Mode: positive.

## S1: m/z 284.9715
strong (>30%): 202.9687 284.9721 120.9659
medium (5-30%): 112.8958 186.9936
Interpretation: Reads as inorganic or metal-containing ion. Confidence 0.80. RT 22 s.

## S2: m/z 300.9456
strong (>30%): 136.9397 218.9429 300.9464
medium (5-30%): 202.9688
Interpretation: Reads as inorganic or metal-containing ion. Confidence 0.80. RT 23 s.

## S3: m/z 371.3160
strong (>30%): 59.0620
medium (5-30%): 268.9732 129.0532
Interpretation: Tentative composition C22H43O4+. This spectrum alone may not be enough to confirm it. RT 14 s.

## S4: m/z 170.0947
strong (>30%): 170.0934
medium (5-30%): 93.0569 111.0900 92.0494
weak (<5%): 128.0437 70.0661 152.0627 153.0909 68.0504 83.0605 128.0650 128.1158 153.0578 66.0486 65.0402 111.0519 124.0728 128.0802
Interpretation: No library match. No confident formula. Low-mass fragments fit 92.0494 C6H6N+, 70.0661 C4H8N+, 68.0504 C4H6N+. Possible markers: 70.0661 (proline immonium). RT 8 s.

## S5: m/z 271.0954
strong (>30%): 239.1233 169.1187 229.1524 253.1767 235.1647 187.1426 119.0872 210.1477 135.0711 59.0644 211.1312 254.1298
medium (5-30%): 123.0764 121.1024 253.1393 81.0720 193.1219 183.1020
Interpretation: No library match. No confident formula. Low-mass fragments fit 121.1024 C9H13+. RT 27 s.

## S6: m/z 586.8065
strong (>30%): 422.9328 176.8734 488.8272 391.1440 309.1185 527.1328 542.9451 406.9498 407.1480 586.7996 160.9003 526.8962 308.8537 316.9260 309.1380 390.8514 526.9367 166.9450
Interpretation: Reads as inorganic or metal-containing ion. This scan alone may not settle the call. Confidence 0.77. RT 27 s.

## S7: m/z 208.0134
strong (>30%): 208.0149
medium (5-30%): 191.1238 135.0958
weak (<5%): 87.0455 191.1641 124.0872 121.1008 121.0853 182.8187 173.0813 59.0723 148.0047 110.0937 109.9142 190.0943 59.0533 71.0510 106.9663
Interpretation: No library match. No confident formula. RT 24 s.

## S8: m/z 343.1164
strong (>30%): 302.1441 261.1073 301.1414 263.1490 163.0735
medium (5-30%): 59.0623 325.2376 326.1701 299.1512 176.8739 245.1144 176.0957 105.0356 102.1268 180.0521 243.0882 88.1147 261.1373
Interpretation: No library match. No confident formula. Mass differences fit HPO3 to 263.1490. Low-mass fragments fit 102.1268 C6H16N+. RT 29 s.

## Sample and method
Organism or sample type: Mus musculus
Sample: genotype: RAGE knockout; material: macrophages; method: QTOF positive mode
Data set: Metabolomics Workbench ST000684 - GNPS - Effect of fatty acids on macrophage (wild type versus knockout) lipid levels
